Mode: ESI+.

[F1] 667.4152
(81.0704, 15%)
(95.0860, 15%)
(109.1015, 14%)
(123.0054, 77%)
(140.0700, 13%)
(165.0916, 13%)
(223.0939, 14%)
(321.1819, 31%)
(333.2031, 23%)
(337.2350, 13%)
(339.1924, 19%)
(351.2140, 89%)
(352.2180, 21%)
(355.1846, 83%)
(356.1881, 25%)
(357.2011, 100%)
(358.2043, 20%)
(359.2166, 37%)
By mass alone: 165.0916 C10H13O2+, 109.1015 C8H13+, 95.0860 C7H11+, 81.0704 C6H9+. Retention time: 304 s.

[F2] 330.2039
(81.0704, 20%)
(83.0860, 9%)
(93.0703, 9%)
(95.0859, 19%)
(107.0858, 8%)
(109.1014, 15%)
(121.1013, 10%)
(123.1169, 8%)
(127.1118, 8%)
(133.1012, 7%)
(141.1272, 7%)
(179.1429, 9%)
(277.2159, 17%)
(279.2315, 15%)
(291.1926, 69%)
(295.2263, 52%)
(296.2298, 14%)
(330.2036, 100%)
Likely formula C18H29NO3 ([M+Na]+, ion C18H29NNaO3+). Another ion of the same compound would help confirm this. Confidence 0.80. Retention time: 307 s.
Peaks: 330.2036 C18H29NNaO3+ precursor; 291.1926 C16H28NaO3+ (C2HN lost); 277.2159 C18H29O2+ (NNaO lost); 179.1429 C12H19O+; 141.1272 C9H17O+; 127.1118 C8H15O+; 123.1169 C9H15+; 109.1014 C8H13+; 107.0858 C8H11+; 95.0859 C7H11+; 93.0703 C7H9+; 83.0860 C6H11+; 81.0704 C6H9+

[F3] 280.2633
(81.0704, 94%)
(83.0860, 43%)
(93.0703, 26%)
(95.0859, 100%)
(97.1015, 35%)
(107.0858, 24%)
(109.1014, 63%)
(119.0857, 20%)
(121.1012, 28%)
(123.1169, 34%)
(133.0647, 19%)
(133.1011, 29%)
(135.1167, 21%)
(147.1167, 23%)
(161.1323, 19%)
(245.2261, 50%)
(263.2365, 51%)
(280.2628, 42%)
Probably FA 18:2 amide, C18H33NO, as [M+H]+. Confidence 0.78. Retention time: 306 s.
Peaks: 280.2628 C18H34NO+ precursor; 263.2365 C18H31O+ (NH3 lost); 245.2261 C18H29+ (H2O + NH3 lost); 147.1167 C11H15+; 123.1169 C9H15+; 119.0857 C9H11+; 109.1014 C8H13+; 107.0858 C8H11+; 97.1015 C7H13+; 95.0859 C7H11+; 93.0703 C7H9+; 83.0860 C6H11+; 81.0704 C6H9+

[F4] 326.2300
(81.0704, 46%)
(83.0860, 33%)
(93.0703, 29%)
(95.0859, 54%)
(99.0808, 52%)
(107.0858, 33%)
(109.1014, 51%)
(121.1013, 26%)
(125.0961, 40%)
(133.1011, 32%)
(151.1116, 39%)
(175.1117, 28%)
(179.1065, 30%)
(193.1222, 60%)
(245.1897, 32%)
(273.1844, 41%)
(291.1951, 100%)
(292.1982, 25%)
By mass alone: 125.0961 C8H13O+, 109.1014 C8H13+, 107.0858 C8H11+, 99.0808 C6H11O+, 95.0859 C7H11+, 93.0703 C7H9+, 83.0860 C6H11+, 81.0704 C6H9+. Retention time: 298 s.

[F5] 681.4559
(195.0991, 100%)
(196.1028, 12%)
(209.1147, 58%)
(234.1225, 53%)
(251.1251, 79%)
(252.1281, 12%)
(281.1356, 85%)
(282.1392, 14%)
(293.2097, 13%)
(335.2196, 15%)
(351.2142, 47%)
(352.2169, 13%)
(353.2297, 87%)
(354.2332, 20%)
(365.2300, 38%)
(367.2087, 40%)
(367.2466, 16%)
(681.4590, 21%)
No annotation. Retention time: 303 s.

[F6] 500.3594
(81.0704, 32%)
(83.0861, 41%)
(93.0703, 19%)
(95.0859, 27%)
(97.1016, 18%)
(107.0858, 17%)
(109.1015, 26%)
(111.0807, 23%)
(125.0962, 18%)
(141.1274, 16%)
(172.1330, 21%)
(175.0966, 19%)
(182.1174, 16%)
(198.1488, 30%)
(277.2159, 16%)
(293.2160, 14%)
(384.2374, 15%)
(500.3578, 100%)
Tentative formulas, best first: C27H50NO7+, score 0.67. The first would be C27H49NO7 as [M+H]+. If C27H50NO7+: peaks explained: 384.2374 C20H34NO6+, 277.2159 C18H29O2+, 198.1488 C11H20NO2+, 182.1174 C10H16NO2+, 175.0966 C8H15O4+, 172.1330 C9H18NO2+, 141.1274 C9H17O+, 125.0962 C8H13O+, 111.0807 C7H11O+, 109.1015 C8H13+, 107.0858 C8H11+, 97.1016 C7H13+, 95.0859 C7H11+, 93.0703 C7H9+, 83.0861 C6H11+, 81.0704 C6H9+. Retention time: 295 s.

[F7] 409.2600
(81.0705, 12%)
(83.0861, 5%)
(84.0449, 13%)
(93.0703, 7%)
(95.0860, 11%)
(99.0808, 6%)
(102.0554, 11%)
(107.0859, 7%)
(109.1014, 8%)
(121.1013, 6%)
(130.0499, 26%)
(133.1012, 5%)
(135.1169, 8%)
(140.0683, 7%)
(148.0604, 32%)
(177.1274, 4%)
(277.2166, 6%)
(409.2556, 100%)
By mass alone: 130.0499 C5H8NO3+, 109.1014 C8H13+, 107.0859 C8H11+, 102.0554 C4H8NO2+, 99.0808 C6H11O+, 95.0860 C7H11+, 93.0703 C7H9+, 84.0449 C4H6NO+, 83.0861 C6H11+, 81.0705 C6H9+. Retention time: 307 s.

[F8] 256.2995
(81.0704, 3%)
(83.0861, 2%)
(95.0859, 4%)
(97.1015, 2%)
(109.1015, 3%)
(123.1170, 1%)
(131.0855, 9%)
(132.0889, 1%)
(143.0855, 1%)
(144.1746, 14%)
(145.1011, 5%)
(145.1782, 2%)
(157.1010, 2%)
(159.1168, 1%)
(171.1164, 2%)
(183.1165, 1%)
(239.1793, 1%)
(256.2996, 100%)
Ion formula C17H38N+; adduct and structure open. Retention time: 304 s.

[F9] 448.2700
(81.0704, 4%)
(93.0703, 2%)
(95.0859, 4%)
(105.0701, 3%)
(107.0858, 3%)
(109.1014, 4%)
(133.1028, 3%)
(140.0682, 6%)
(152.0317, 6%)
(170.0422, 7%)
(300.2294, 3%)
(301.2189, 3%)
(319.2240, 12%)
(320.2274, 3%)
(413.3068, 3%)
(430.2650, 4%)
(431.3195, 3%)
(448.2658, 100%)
By mass alone: 109.1014 C8H13+, 107.0858 C8H11+, 105.0701 C8H9+, 95.0859 C7H11+, 93.0703 C7H9+, 81.0704 C6H9+. Retention time: 302 s.

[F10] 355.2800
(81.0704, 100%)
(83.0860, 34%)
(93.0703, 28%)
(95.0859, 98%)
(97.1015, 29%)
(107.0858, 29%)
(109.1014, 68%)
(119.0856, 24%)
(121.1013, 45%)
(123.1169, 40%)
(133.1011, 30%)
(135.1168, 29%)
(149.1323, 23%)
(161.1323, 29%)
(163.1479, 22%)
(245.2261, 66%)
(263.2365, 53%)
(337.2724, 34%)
By mass alone: 149.1323 C11H17+, 123.1169 C9H15+, 119.0856 C9H11+, 109.1014 C8H13+, 107.0858 C8H11+, 97.1015 C7H13+, 95.0859 C7H11+, 93.0703 C7H9+, 83.0860 C6H11+, 81.0704 C6H9+. Retention time: 308 s.

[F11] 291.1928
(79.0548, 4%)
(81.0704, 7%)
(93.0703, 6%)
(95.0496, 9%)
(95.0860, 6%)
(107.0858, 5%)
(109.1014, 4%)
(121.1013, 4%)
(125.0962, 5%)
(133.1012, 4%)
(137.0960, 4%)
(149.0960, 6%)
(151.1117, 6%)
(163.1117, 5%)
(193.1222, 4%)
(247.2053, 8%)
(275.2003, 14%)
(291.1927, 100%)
By mass alone: 151.1117 C10H15O+, 137.0960 C9H13O+, 125.0962 C8H13O+, 109.1014 C8H13+, 107.0858 C8H11+, 95.0860 C7H11+, 95.0496 C6H7O+, 93.0703 C7H9+, 81.0704 C6H9+, 79.0548 C6H7+. Retention time: 308 s.

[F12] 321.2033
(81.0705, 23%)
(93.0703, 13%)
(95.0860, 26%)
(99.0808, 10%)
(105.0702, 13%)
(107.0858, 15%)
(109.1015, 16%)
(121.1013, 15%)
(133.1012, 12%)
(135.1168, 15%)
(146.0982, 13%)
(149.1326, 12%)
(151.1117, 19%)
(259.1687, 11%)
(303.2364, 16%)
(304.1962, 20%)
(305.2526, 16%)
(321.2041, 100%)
By mass alone: 151.1117 C10H15O+, 149.1326 C11H17+, 109.1015 C8H13+, 107.0858 C8H11+, 105.0702 C8H9+, 99.0808 C6H11O+, 95.0860 C7H11+, 93.0703 C7H9+, 81.0705 C6H9+. Retention time: 295 s.

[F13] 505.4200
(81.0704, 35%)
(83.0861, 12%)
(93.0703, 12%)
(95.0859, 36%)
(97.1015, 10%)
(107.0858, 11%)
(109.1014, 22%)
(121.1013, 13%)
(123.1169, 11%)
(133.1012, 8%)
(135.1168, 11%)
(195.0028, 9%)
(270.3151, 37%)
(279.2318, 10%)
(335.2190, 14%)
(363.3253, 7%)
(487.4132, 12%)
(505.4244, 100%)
By mass alone: 123.1169 C9H15+, 109.1014 C8H13+, 107.0858 C8H11+, 97.1015 C7H13+, 95.0859 C7H11+, 93.0703 C7H9+, 83.0861 C6H11+, 81.0704 C6H9+. Tentative formulas, best first: C27H57N2O6+, score 0.42. Retention time: 299 s.

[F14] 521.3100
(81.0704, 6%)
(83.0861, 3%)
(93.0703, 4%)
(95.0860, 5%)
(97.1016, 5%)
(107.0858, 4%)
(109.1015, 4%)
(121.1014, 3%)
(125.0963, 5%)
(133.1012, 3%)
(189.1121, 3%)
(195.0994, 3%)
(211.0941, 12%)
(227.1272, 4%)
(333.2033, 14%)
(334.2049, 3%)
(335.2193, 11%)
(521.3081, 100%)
By mass alone: 125.0963 C8H13O+, 109.1015 C8H13+, 107.0858 C8H11+, 97.1016 C7H13+, 95.0860 C7H11+, 93.0703 C7H9+, 83.0861 C6H11+, 81.0704 C6H9+. Retention time: 297 s.

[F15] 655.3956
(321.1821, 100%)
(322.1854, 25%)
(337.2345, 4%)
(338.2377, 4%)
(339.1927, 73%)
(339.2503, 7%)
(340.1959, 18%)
Best ion formula, uncertain: C40H56NaO6+. Confidence 0.75. Retention time: 303 s.
Peaks: 339.2503 C18H36NaO4+; 339.1927 C20H28NaO3+; 321.1821 C20H26NaO2+

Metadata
Source given for the study: Homo sapiens
Instrument: Q Exactive
Preparation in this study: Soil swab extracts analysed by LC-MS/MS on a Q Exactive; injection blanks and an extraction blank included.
Time: 16 days since placement
Setting: pine forest
Health: post rupture
Treatment: corpse decomposition
Material: soil beneath corpse left hip
Title: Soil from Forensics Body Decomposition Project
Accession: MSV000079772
